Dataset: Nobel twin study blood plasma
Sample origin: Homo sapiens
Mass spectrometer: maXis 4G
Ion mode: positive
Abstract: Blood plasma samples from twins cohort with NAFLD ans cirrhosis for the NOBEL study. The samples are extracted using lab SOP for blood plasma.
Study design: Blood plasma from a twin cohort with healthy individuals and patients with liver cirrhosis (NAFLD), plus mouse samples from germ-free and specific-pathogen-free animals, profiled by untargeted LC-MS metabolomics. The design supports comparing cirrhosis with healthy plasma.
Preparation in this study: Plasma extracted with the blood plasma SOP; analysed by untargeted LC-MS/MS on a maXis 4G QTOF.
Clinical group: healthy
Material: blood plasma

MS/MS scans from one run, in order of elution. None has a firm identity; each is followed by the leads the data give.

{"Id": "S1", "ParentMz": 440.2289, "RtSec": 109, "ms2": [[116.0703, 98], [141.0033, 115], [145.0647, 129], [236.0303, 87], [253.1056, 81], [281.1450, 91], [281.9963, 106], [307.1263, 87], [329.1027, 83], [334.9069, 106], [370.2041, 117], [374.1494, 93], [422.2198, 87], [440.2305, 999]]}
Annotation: The ion is C22H34NO8+. A better scan would help confirm this.

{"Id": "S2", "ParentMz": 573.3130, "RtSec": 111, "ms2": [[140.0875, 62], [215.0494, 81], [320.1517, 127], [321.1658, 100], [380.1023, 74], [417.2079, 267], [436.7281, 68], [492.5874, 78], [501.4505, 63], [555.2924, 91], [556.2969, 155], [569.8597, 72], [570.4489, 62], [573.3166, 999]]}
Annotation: Tentative composition C27H41N8O6+. A better scan would help confirm this.

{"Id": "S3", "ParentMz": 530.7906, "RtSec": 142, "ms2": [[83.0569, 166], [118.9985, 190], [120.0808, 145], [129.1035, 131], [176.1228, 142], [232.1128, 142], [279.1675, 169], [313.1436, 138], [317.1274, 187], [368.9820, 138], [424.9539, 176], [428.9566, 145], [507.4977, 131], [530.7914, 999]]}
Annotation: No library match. No confident formula. Low-mass fragments fit 129.1035 C6H13N2O+, 120.0808 C8H10N+. Possible markers: 120.0808 (phenylalanine immonium).

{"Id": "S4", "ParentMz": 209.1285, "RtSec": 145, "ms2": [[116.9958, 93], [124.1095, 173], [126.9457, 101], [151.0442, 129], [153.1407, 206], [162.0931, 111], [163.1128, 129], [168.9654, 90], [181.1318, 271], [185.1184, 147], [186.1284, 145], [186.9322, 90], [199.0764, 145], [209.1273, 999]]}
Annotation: Tentative composition C11H17N2O2+. The call may need more than this one scan.

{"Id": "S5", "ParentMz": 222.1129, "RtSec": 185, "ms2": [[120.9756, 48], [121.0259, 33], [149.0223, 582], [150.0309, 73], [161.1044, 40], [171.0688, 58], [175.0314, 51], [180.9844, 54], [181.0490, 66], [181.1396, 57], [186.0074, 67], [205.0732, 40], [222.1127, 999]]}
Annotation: Tentative composition C12H16NO3+. The call may need more than this one scan.

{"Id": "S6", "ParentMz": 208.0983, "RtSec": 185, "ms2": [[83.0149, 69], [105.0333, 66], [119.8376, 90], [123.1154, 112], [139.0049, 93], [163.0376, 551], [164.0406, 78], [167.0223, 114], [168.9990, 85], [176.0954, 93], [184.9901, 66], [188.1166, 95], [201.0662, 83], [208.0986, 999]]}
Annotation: Tentative composition C11H14NO3+. A better scan would help confirm this.

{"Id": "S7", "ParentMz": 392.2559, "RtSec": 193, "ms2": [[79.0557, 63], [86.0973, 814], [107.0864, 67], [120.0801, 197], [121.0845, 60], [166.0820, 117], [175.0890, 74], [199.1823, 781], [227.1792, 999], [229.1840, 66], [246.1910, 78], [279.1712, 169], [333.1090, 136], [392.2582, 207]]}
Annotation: C21H34N3O4+; most likely C21H33N3O4 as [M+H]+. No structure assigned. (p = 0.80).
Candidates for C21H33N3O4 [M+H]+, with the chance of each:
- Leu-Leu-Phe, CC(C)CC(N)C(=O)NC(CC(C)C)C(=O)NC(Cc1ccccc1)C(=O)O, p=0.14
- Ile-Leu-Phe, CCC(C)C(N)C(=O)NC(CC(C)C)C(=O)NC(Cc1ccccc1)C(=O)O, p=0.12
- Leu-Ile-Phe, CCC(C)C(NC(=O)C(N)CC(C)C)C(=O)NC(Cc1ccccc1)C(=O)O, p=0.10
- Ile-Ile-Phe, CCC(C)C(N)C(=O)NC(C(=O)NC(Cc1ccccc1)C(=O)O)C(C)CC, p=0.08
- CCCCC(N)C(=O)NC(CC(C)C)C(=O)NC(Cc1ccccc1)C(=O)O, p=0.07
- something else, p=0.49
Annotated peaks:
- 86.0973 = C5H12N+
- 107.0864 = C8H11+
- 120.0801 = C8H10N+
- 166.0820 = C4H12N3O4+
- 199.1823 = C11H23N2O+ (C10H11NO3 lost)
- 227.1792 = C17H23+ (C4H11N3O4 lost)
- 279.1712 = C15H23N2O3+ (C6H11NO lost)
- 392.2582 = C21H34N3O4+ precursor

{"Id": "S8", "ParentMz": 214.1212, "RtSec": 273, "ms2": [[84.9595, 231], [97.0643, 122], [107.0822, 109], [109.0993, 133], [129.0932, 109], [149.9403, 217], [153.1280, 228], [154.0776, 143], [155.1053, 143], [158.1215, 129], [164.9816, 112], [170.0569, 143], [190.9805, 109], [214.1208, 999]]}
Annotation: The ion is C12H17NNaO+. Another ion of the same compound would help confirm this.

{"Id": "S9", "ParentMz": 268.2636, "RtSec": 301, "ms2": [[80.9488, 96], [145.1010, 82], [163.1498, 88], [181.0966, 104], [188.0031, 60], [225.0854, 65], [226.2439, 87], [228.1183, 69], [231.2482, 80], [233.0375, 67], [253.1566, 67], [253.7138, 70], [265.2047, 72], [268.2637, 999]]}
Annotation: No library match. No confident formula.

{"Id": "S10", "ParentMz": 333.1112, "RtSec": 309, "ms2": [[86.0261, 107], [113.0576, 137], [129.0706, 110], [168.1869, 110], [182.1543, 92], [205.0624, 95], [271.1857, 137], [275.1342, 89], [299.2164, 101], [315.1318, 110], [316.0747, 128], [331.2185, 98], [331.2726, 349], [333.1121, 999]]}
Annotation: Tentative composition C19H18NaO4+. Another ion of the same compound would help confirm this.

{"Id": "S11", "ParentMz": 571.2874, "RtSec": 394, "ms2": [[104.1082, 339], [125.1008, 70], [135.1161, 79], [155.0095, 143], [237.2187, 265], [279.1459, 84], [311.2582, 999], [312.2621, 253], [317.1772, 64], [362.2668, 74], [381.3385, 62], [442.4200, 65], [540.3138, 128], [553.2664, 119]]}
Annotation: Likely the lipid LPI 16:1 (C25H47O12P, [M+H]+).

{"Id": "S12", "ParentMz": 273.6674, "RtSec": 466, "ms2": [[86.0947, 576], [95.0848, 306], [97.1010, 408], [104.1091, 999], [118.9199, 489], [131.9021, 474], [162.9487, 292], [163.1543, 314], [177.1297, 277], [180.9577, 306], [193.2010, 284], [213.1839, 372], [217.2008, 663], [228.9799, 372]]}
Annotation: Likely inorganic or metal-containing ion. A better scan would help confirm this. (p = 0.62)

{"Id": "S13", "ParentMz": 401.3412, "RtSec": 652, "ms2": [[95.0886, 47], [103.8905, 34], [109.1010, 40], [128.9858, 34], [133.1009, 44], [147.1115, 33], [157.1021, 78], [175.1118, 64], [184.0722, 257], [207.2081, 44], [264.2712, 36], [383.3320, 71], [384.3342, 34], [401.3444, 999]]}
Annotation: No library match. No confident formula. Mass differences fit H2O to 383.3320. Low-mass fragments fit 157.1021 C12H13+, 109.1010 C8H13+.

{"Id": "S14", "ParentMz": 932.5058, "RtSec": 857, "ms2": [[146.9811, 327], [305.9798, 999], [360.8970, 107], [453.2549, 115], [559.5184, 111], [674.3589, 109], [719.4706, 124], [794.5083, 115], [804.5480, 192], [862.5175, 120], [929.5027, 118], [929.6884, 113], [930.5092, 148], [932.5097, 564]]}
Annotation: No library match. No confident formula.

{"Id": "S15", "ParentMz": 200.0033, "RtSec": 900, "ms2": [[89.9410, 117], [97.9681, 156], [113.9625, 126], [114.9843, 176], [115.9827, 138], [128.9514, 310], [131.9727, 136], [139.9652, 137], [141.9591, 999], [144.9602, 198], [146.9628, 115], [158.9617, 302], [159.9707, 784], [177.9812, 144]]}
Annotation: Likely inorganic or metal-containing ion. (p = 0.80)
